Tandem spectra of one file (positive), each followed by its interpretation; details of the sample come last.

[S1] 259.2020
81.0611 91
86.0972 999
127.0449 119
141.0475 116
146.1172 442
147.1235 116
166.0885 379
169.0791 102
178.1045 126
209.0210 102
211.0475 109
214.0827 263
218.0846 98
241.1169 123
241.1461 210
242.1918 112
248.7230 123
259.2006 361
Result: C13H27N2O3+; most likely C13H26N2O3 as [M+H]+. No structure assigned. Much of the strong signal is not assigned to this ion. Eluted at 2.7 min.

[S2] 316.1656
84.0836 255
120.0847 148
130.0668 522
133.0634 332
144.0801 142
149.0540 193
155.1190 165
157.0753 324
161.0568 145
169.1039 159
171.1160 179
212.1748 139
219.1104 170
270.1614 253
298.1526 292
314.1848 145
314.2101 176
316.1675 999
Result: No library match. No confident formula. By mass alone: 171.1160 C13H15+, 157.0753 C10H9N2+, 144.0801 C10H10N+. Eluted at 3.0 min.

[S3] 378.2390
86.0967 619 C5H12N+
120.0803 334 C8H10N+
166.0887 160
173.1018 115
185.1642 780 C10H21N2O+
186.1687 104
213.1600 999 C11H21N2O2+
214.1627 223
219.1504 92
233.1675 133
247.1444 178 C14H19N2O2+
261.1572 313
263.1414 114 C17H17N3+•
265.1588 94 C19H21O+
279.1687 271
303.1717 94
376.2168 270
378.2402 528 precursor
Result: [M+H]+ of C20H31N3O4; a weak lead is Val-Leu-Phe, CC(C)CC(NC(=O)C(N)C(C)C)C(=O)NC(Cc1ccccc1)C(=O)O or something close to it. Likely class: Polypeptides. (p = 0.50). Eluted at 2.7 min.
Structure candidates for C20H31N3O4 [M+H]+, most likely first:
  15% Leu-Val-Phe, CC(C)CC(N)C(=O)NC(C(=O)NC(Cc1ccccc1)C(=O)O)C(C)C
  8% Ile-Val-Phe, CCC(C)C(N)C(=O)NC(C(=O)NC(Cc1ccccc1)C(=O)O)C(C)C
  5% Val-Ile-Phe, CCC(C)C(NC(=O)C(N)C(C)C)C(=O)NC(Cc1ccccc1)C(=O)O
  4% Val-Leu-Phe, CC(C)CC(NC(=O)C(N)C(C)C)C(=O)NC(Cc1ccccc1)C(=O)O
  68% other

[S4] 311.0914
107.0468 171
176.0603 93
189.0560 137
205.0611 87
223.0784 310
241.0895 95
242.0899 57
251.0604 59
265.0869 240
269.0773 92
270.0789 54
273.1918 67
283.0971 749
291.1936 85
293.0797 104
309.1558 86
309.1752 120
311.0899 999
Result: Composition C18H15O5+; not identified further. Eluted at 2.7 min.

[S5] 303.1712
86.0979 146
116.0714 75 C5H10NO2+
118.1242 107
124.0762 270 C7H10NO+
130.1253 67
133.1073 67
146.0616 87
160.0065 65
180.1017 999 C10H14NO2+
181.1059 81
197.1289 94 C10H17N2O2+
203.1427 65 C14H19O+
215.1313 64
225.1666 69
231.1359 80
268.1146 62
281.1451 111
283.1601 61
Result: Tentative composition C17H23N2O3+. This scan alone may not settle the call. (p = 0.68). Eluted at 2.7 min.

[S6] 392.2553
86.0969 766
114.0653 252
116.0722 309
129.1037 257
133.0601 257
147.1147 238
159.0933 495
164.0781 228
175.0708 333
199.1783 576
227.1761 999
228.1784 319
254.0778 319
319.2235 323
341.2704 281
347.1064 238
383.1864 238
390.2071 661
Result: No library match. No confident formula. By mass alone: 86.0969 C5H12N+. Eluted at 2.9 min.

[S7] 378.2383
86.0972 414 C5H12N+
120.0806 884 C8H10N+
132.0998 266
156.0795 175
185.1647 651 C10H21N2O+
213.1591 785 C11H21N2O2+
214.1320 156
217.1297 244
221.1279 285 C12H17N2O2+
229.1532 320
233.1517 185 C13H19N3O+•
245.1322 306 C19H17+
247.1433 289 C14H19N2O2+
279.1692 187 C15H23N2O3+ (C5H9NO lost)
319.1729 223
360.2285 158 C20H30N3O3+ (H2O lost)
376.2220 999
378.2373 812 precursor
Result: Composition C20H32N3O4+; not identified further. (p = 0.98). Eluted at 2.6 min.

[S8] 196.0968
101.0619 84
106.0669 51
121.1018 62 C9H13+ (CHNO3 lost)
122.0603 41 C7H8NO+ (C3H6O2 lost)
122.0974 69
123.0987 47
133.0894 47
133.1183 54
150.0913 999 C9H12NO+ (CH2O2 lost)
151.0904 96
168.0981 384
169.1032 66
173.1166 77
174.0548 60
178.0474 51
182.0880 41
196.0931 118
Result: C10H14NO3+; most likely C10H13NO3 as [M+H]+. No structure assigned. This scan alone may not settle the call. (p = 0.82). Eluted at 2.8 min.
Structure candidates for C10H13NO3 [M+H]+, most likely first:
  12% alpha-Methyl-m-tyrosine, CC(N)(Cc1cccc(O)c1)C(=O)O
  88% other

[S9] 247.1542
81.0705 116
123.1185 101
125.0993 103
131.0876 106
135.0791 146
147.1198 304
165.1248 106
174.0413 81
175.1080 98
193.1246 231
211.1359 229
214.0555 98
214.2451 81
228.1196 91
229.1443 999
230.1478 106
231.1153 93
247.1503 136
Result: Tentative composition C12H23O5+. Eluted at 3.0 min.

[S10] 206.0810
118.0686 34
128.0534 102
132.0428 54
145.0640 16
145.1024 30
146.0605 999 C9H8NO+ (C2H4O2 lost)
147.0645 83
171.0729 17
174.0541 403 C10H8NO2+ (CH4O lost)
174.1473 23
175.0599 31
182.0490 19
184.9383 15
188.0744 17
192.0922 15
196.0627 31
203.0941 24
206.0807 563 precursor
Result: [M+H]+ of C11H11NO3; best candidate, uncertain: Methyl oxindole-3-acetate, COC(=O)CC1C(=O)Nc2ccccc21. Likely class: Indoles and derivatives. This scan alone may not settle the call. (p = 0.64). Eluted at 2.8 min.
Structure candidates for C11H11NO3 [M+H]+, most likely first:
  64% Methyl oxindole-3-acetate, COC(=O)CC1C(=O)Nc2ccccc21
  4% 2-(4-oxo-2,3-dihydro-1H-quinolin-2-yl)acetic acid, O=C(O)CC1CC(=O)c2ccccc2N1
  32% other

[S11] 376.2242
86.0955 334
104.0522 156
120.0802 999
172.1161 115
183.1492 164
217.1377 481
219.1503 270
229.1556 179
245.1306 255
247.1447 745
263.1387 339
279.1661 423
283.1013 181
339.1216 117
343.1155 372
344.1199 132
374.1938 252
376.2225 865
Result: Tentative composition C20H30N3O4+. This scan alone may not settle the call. Eluted at 2.7 min.

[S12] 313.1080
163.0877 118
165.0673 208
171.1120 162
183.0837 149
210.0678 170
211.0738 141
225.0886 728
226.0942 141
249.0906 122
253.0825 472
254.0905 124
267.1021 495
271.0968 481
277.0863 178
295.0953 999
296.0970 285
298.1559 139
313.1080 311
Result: Composition C18H17O5+; not identified further. This scan alone may not settle the call. Eluted at 3.0 min.

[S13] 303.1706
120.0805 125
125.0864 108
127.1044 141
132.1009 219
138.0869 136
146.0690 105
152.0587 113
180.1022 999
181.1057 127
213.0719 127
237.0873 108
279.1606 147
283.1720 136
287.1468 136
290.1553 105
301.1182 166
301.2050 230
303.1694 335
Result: Tentative composition C17H23N2O3+. This scan alone may not settle the call. Eluted at 2.7 min.

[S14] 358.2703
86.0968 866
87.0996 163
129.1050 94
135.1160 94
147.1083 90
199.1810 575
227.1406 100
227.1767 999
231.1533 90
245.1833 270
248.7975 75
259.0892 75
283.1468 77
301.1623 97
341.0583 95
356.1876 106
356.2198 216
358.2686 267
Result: C18H36N3O4+; most likely C18H35N3O4 as [M+H]+. No structure assigned. Eluted at 2.7 min.

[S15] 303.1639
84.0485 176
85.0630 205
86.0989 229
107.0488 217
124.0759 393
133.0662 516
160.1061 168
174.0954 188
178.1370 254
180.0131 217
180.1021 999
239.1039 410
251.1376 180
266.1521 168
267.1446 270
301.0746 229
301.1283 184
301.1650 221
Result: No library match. No confident formula. Eluted at 2.8 min.

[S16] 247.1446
84.0776 57
93.0587 45
120.0590 36
120.0814 393 C8H10N+
122.0872 40
134.9104 43
145.0530 42 C9H7NO+•
174.0605 42
174.1261 192
177.0616 36
200.1122 39
202.1247 42
209.0909 38
211.1202 55
216.8135 51
219.1490 146 C13H19N2O+ (CO lost)
226.1152 37
247.1434 999 precursor
Result: Composition C14H19N2O2+; not identified further. This scan alone may not settle the call. (p = 0.94). Eluted at 2.9 min.

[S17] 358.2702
86.0968 999 C5H12N+
96.0821 62
199.1822 309
200.1833 72
217.0513 63
227.1752 905 C12H23N2O2+
228.1842 80
241.1497 57
245.1825 69
312.1660 58
314.1575 57
322.1281 72
328.1487 60
340.1726 79
350.1811 77
356.1039 83
356.1922 118
358.2661 370 precursor
Result: C18H36N3O4+; most likely C18H35N3O4 as [M+H]+. No structure assigned. (p = 0.83). Eluted at 2.6 min.
Structure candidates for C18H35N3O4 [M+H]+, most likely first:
  21% Leu-leu-leu, CC(C)CC(N)C(=O)NC(CC(C)C)C(=O)NC(CC(C)C)C(=O)O
  6% Ile-Ile-Ile, CCC(C)C(N)C(=O)NC(C(=O)NC(C(=O)O)C(C)CC)C(C)CC
  4% Leu-Ile-Ile, CCC(C)C(NC(=O)C(NC(=O)C(N)CC(C)C)C(C)CC)C(=O)O
  4% Leu-Ile-Leu, CCC(C)C(NC(=O)C(N)CC(C)C)C(=O)NC(CC(C)C)C(=O)O
  4% Leu-Leu-Ile, CCC(C)C(NC(=O)C(CC(C)C)NC(=O)C(N)CC(C)C)C(=O)O
  61% other

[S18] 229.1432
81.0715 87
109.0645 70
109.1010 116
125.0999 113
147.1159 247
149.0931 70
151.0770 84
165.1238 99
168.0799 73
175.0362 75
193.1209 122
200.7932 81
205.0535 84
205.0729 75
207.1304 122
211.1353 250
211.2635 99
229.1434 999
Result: Tentative composition C12H21O4+. Eluted at 3.0 min.

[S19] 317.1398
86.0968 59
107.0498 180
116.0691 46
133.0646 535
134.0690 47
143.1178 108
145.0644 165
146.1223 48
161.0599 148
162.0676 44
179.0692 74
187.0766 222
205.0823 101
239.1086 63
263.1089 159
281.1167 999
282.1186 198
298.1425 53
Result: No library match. No confident formula. Mass differences fit 3 H2O to 263.1089. By mass alone: 86.0968 C5H12N+. Eluted at 2.8 min.

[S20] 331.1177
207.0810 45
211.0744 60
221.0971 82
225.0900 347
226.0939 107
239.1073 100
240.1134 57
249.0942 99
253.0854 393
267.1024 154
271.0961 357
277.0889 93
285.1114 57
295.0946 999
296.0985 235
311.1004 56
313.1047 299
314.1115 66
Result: Composition C18H19O6+; not identified further. This scan alone may not settle the call. Eluted at 3.0 min.

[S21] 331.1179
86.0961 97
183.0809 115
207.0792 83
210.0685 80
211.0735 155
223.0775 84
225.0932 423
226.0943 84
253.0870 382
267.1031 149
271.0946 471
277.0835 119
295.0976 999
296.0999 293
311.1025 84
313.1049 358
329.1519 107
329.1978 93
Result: Composition C18H19O6+; not identified further. This scan alone may not settle the call. Eluted at 3.0 min.

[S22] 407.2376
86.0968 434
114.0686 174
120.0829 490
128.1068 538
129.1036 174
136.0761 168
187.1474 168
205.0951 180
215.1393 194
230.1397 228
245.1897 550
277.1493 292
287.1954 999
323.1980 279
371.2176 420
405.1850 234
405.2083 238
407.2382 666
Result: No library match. No confident formula. Mass differences fit 2 H2O to 371.2176. By mass alone: 136.0761 C8H10NO+, 128.1068 C7H14NO+, 86.0968 C5H12N+. Eluted at 2.6 min.

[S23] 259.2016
86.0962 903 C5H12N+
87.0952 58
120.0808 72 C8H10N+
124.0413 43
146.0778 46
146.1167 653 C7H16NO2+
147.1198 90
166.0997 50
182.1215 45
198.1493 45 C11H20NO2+ (C2H7NO lost)
199.1801 55 C11H23N2O+ (C2H4O2 lost)
212.1292 41
223.1423 125
227.1696 41
236.1333 44
253.1511 63
257.1739 43
259.2012 999 precursor
Result: C13H27N2O3+; most likely C13H26N2O3 as [M+H]+. No structure assigned. This scan alone may not settle the call. (p = 0.78). Eluted at 2.6 min.
Structure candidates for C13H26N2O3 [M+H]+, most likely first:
  11% Leu-leu-ome, COC(=O)C(CC(C)C)NC(=O)C(N)CC(C)C
  7% CCC(C)C(NC(=O)C(N)CC(C)C)C(=O)OC (in silico)
  4% methyl 2-(3-isopentylureido)-3-methylpentanoate, CCC(C)C(NC(=O)NCCC(C)C)C(=O)OC
  78% other

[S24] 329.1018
107.0489 109 C7H7O+
189.0553 96 C11H9O3+
195.0807 154 C14H11O+
219.0819 83
223.0768 259
241.0869 269
242.0870 62
247.0738 61
251.0702 90 C16H11O3+ (C2H6O3 lost)
265.0851 139 C17H13O3+ (CH2O2 + H2O lost)
269.0837 88
283.0963 999 C17H15O4+ (CH2O2 lost)
284.1013 144
293.0766 97
311.0905 895 C18H15O5+ (H2O lost)
312.0947 132
327.0876 49
329.1010 173 precursor
Result: C18H17O6+; most likely C18H16O6 as [M+H]+. No structure assigned. (p = 0.85). Eluted at 2.7 min.

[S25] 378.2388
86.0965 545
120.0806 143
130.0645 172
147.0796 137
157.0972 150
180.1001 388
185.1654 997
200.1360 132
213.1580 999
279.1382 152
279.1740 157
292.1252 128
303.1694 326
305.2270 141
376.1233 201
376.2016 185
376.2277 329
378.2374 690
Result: Tentative composition C20H32N3O4+. Eluted at 2.7 min.

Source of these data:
Organism: Mus musculus
Mass spectrometer: maXis
Preparation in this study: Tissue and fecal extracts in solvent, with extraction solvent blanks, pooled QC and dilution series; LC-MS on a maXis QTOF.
Treatment: saline control
Material: cecum
Project: CalTech murine model autism study
